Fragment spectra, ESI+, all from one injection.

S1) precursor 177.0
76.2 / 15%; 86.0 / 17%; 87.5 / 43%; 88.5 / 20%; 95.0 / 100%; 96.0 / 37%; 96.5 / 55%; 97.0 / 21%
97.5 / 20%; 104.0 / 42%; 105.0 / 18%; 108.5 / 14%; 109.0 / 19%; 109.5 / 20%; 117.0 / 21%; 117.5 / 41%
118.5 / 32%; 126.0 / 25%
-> Tentative composition CH7O6P2+. This spectrum alone may not be enough to confirm it. RT 492 s.

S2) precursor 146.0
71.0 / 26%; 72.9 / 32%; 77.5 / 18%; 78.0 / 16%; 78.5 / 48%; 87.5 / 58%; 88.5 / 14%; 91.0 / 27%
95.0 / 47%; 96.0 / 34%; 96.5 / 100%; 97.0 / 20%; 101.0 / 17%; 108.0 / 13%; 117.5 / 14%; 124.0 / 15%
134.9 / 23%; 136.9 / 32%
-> Likely inorganic or metal-containing ion. A better scan would help confirm this. RT 492 s.

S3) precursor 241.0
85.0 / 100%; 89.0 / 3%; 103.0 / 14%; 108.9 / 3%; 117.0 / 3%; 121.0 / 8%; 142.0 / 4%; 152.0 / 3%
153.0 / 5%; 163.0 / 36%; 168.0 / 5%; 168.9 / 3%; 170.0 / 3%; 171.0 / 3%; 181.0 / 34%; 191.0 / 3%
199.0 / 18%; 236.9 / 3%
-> Likely inorganic or metal-containing ion. A better scan would help confirm this. RT 492 s.

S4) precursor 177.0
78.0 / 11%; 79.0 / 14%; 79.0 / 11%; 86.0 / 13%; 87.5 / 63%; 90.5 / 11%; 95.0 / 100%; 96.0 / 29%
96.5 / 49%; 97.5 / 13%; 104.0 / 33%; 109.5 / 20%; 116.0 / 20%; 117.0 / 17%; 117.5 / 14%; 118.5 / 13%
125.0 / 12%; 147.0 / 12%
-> Tentative composition CH7O6P2+. This spectrum alone may not be enough to confirm it. RT 493 s.

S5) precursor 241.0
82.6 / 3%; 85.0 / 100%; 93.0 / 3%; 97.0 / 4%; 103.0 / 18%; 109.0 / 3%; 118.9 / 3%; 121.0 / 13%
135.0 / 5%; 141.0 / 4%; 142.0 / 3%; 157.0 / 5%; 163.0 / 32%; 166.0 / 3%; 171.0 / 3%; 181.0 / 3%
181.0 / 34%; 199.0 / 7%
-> Likely inorganic or metal-containing ion. A better scan would help confirm this. RT 496 s.

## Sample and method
Mass spectrometer: Maxis II HD Bruker q-TOF
Run type: blank
Title: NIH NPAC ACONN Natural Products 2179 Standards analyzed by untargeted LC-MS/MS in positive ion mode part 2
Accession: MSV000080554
